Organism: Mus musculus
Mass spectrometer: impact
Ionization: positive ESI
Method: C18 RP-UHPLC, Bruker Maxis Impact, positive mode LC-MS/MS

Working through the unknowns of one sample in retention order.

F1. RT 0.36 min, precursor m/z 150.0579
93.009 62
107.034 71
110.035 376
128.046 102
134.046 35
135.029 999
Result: Best ion formula, uncertain: C5H12NO2S+. A better scan would help confirm this. Much of the strong signal is not assigned to this ion.

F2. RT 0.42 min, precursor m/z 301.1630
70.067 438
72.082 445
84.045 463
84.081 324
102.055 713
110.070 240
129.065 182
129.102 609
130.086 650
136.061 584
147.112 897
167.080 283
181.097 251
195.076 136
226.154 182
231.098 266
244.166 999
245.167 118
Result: Small ions: 147.112 C6H15N2O2+, 130.086 C6H12NO2+, 129.065 C5H9N2O2+, 102.055 C4H8NO2+.

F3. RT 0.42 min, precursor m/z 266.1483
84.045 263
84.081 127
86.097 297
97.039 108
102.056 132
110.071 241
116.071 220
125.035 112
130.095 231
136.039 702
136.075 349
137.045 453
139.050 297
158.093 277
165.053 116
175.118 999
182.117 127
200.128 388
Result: Small ions: 139.050 C6H7N2O2+, 136.075 C8H10NO+, 125.035 C5H5N2O2+, 116.071 C5H10NO2+, 110.071 C5H8N3+, 97.039 C4H5N2O+, 86.097 C5H12N+, 84.081 C5H10N+.

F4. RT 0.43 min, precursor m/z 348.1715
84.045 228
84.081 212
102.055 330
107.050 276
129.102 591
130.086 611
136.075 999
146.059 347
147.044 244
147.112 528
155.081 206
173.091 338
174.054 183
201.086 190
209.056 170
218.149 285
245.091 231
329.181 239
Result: Small ions: 155.081 C7H11N2O2+, 130.086 C6H12NO2+, 102.055 C4H8NO2+, 84.081 C5H10N+.

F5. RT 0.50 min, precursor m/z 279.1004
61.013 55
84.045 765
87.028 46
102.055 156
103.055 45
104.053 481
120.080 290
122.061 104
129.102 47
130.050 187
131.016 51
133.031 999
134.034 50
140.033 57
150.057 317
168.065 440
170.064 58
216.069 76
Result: Likely gamma-Glutamylmethionine, CSCCC(NC(=O)CCC(N)C(=O)O)C(=O)O (C10H18N2O5S, [M+H]+). Likely class: Carboxylic acids and derivatives.
Candidates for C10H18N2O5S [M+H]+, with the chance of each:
- gamma-Glutamylmethionine, CSCCC(NC(=O)CCC(N)C(=O)O)C(=O)O 78%
- other 22%
Peak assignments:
- 84.045 C4H6NO+
- 102.055 C4H8NO2+ (*CCC(N)C(=O)O)
- 104.053 C4H10NS+
- 122.061 C7H8NO+
- 130.050 C5H8NO3+ (*C(=O)CCC(N)C(=O)O)
- 131.016 C5H7O2S+
- 133.031 C5H9O2S+ (*C(CCSC)C(=O)O)
- 140.033 C6H6NO3+
- 150.057 C5H12NO2S+ (*NC(CCSC)C(=O)O)
- 168.065 C8H10NO3+
- 216.069 C9H14NO3S+ (loss of CH5NO2)

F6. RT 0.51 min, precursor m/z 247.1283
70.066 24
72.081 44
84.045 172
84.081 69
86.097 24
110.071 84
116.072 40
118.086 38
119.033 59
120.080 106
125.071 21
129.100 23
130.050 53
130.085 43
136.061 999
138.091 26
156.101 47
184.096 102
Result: C10H19N2O5+; most likely C10H18N2O5 as [M+H]+. No structure assigned. A better scan would help confirm this.
Candidates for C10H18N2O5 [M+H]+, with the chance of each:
- gamma-glutamylvaline, CC(C)C(NC(=O)CCC(N)C(=O)O)C(=O)O 36%
- 2-amino-5-[[(1S)-1-carboxybutyl]amino]-5-oxopentanoic acid, CCCC(NC(=O)CCC(N)C(=O)O)C(=O)O 4%
- other 60%
Peak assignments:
- 72.081 C4H10N+
- 84.045 C4H6NO+
- 84.081 C5H10N+
- 119.033 C4H7O4+
- 130.050 C5H8NO3+
- 130.085 C6H12NO2+
- 136.061 C4H10NO4+
- 156.101 C8H14NO2+ (loss of C2H5NO3)
- 184.096 C9H14NO3+ (loss of CH5NO2)

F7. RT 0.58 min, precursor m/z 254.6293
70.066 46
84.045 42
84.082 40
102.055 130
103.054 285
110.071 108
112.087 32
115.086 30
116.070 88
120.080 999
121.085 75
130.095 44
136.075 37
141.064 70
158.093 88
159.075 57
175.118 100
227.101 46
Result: Unknown.

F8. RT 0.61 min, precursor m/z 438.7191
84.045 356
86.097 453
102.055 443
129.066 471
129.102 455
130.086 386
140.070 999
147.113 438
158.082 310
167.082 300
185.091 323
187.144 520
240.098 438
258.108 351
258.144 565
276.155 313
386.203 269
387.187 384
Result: Small ions: 167.082 C8H11N2O2+, 147.113 C6H15N2O2+, 140.070 C7H10NO2+, 130.086 C6H12NO2+, 129.066 C5H9N2O2+, 102.055 C4H8NO2+, 86.097 C5H12N+.

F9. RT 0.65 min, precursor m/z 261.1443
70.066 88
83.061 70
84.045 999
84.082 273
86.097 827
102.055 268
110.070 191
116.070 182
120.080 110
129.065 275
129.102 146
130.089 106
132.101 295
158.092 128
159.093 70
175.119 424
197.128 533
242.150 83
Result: C11H21N2O5+; most likely C11H20N2O5 as [M+H]+. No structure assigned. A better scan would help confirm this.
Peak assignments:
- 84.045 C4H6NO+
- 86.097 C5H12N+
- 102.055 C4H8NO2+
- 116.070 C5H10NO2+
- 129.065 C5H9N2O2+
- 132.101 C6H14NO2+
- 197.128 C10H17N2O2+ (loss of CH2O2 + H2O)

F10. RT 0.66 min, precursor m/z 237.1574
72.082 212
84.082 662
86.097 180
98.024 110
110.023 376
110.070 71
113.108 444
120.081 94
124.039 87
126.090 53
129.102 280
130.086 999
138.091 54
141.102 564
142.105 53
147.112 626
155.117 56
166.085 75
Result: Small ions: 147.112 C6H15N2O2+, 141.102 C7H13N2O+, 130.086 C6H12NO2+, 113.108 C6H13N2+, 110.023 C5H4NO2+.

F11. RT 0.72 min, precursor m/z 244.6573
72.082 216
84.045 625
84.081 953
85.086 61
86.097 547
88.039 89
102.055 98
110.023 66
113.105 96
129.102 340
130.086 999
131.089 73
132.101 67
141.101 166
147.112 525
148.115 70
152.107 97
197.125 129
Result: Unassigned.

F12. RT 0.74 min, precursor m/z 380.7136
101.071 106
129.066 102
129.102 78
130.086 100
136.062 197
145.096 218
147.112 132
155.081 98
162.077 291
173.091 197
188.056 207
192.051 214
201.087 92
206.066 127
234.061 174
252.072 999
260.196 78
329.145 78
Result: Small ions: 173.091 C7H13N2O3+, 162.077 C7H8N5+, 155.081 C7H11N2O2+, 147.112 C6H15N2O2+, 145.096 C6H13N2O2+, 136.062 C5H6N5+, 130.086 C6H12NO2+, 129.066 C5H9N2O2+, 101.071 C4H9N2O+.

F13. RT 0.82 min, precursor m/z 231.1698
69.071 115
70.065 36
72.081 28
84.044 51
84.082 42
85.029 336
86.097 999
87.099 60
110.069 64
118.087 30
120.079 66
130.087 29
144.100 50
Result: Tentatively ValylIsoleucine, CCC(C)C(NC(=O)C(N)C(C)C)C(=O)O or a related isomer (C11H22N2O3, [M+H]+). Likely class: Carboxylic acids and derivatives.
Peak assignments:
- 84.044 C4H6NO+
- 85.029 C4H5O2+
- 86.097 C5H12N+

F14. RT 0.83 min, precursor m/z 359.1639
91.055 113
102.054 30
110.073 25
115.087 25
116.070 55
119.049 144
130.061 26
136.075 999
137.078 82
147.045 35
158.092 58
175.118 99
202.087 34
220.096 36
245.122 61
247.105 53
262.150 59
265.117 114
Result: Small ions: 158.092 C6H12N3O2+, 136.075 C8H10NO+, 116.070 C5H10NO2+.

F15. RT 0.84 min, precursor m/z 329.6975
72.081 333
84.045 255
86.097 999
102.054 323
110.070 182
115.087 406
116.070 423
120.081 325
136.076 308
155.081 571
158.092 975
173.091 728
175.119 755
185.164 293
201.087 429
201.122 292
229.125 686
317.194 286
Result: Small ions: 116.070 C5H10NO2+, 86.097 C5H12N+, 72.081 C4H10N+.

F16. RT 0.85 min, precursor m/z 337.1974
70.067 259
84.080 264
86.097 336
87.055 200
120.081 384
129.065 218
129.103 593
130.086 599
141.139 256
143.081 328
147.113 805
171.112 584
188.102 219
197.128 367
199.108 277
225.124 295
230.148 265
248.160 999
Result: Small ions: 171.112 C8H15N2O2+, 147.113 C6H15N2O2+, 143.081 C6H11N2O2+, 141.139 C8H17N2+, 87.055 C3H7N2O+, 86.097 C5H12N+, 84.080 C5H10N+.

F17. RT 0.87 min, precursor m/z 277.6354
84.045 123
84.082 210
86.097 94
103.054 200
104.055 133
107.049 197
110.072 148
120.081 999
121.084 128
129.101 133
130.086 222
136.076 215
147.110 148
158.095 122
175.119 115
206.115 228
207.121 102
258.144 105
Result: No annotation.

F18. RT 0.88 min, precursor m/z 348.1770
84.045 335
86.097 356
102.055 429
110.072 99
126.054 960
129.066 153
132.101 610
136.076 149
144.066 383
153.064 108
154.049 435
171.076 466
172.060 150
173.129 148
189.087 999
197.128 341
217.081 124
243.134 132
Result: Tentatively Ser-Glu-Ile, CCC(C)C(NC(=O)C(CCC(=O)O)NC(=O)C(N)CO)C(=O)O or a related isomer (C14H25N3O7, [M+H]+).
Candidates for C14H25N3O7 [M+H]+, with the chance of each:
- Ser-Glu-Leu, CC(C)CC(NC(=O)C(CCC(=O)O)NC(=O)C(N)CO)C(=O)O 12%
- Ser-Glu-Ile, CCC(C)C(NC(=O)C(CCC(=O)O)NC(=O)C(N)CO)C(=O)O 10%
- other 78%
Peak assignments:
- 84.045 C4H6NO+
- 86.097 C5H12N+
- 102.055 C4H8NO2+
- 126.054 C6H8NO2+
- 129.066 C5H9N2O2+
- 132.101 C6H14NO2+
- 136.076 C8H10NO+
- 144.066 C6H10NO3+
- 154.049 C7H8NO3+
- 171.076 C7H11N2O3+
- 172.060 C7H10NO4+
- 173.129 C8H17N2O2+
- 189.087 C7H13N2O4+
- 197.128 C10H17N2O2+
- 217.081 C8H13N2O5+
- 243.134 C11H19N2O4+

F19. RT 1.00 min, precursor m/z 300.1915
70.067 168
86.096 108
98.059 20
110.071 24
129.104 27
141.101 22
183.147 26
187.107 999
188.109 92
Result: C14H26N3O4+; most likely C14H25N3O4 as [M+H]+. No structure assigned.
Candidates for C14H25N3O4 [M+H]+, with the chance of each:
- Ile-Pro-Ala, CCC(C)C(N)C(=O)N1CCCC1C(=O)NC(C)C(=O)O 16%
- Leu-Pro-Ala, CC(C)CC(N)C(=O)N1CCCC1C(=O)NC(C)C(=O)O 11%
- other 73%
Peak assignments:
- 86.096 C5H12N+
- 187.107 C8H15N2O3+

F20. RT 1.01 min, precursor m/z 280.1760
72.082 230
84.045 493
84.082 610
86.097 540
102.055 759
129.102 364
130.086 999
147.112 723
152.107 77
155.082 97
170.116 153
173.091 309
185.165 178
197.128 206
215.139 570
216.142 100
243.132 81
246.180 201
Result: Small ions: 147.112 C6H15N2O2+, 130.086 C6H12NO2+, 102.055 C4H8NO2+.

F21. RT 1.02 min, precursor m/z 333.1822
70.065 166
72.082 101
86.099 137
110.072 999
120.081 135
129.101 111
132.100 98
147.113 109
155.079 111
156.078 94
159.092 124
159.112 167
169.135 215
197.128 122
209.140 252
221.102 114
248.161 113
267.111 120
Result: Small ions: 159.092 C10H11N2+, 70.065 C4H8N+.

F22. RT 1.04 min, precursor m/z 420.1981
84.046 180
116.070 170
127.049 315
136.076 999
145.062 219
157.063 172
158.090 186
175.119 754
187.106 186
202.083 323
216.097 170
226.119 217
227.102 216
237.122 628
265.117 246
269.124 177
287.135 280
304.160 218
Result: Small ions: 116.070 C5H10NO2+.

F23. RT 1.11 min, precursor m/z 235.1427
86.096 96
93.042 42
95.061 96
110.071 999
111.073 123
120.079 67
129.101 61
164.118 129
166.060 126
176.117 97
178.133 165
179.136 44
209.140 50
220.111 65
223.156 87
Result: Small ions: 95.061 C5H7N2+, 86.096 C5H12N+.

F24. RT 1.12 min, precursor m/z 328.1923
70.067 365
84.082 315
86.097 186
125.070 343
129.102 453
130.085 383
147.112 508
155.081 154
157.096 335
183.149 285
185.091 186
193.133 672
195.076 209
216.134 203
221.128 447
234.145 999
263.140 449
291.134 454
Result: Small ions: 125.070 C6H9N2O+.

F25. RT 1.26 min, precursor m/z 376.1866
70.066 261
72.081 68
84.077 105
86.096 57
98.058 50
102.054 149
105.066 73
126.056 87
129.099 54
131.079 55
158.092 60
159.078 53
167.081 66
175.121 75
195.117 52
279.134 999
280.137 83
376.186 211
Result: C19H26N3O5+; most likely C19H25N3O5 as [M+H]+. No structure assigned.
Candidates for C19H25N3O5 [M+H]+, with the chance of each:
- Pro-Pro-Tyr, O=C(O)C(Cc1ccc(O)cc1)NC(=O)C1CCCN1C(=O)C1CCCN1 28%
- O=C(O)C(Cc1ccccc1O)NC(=O)C1CCCN1C(=O)C1CCCN1 (in silico) 4%
- O=C(O)C(Cc1cccc(O)c1)NC(=O)C1CCCN1C(=O)C1CCCN1 (in silico) 4%
- other 64%
Peak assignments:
- 72.081 C4H10N+
- 86.096 C5H12N+
- 102.054 C4H8NO2+
- 105.066 C3H9N2O2+
- 158.092 C6H12N3O2+
- 167.081 C8H11N2O2+
- 195.117 C15H15+
- 279.134 C14H19N2O4+ (loss of C5H7NO)
- 376.186 C19H26N3O5+ precursor
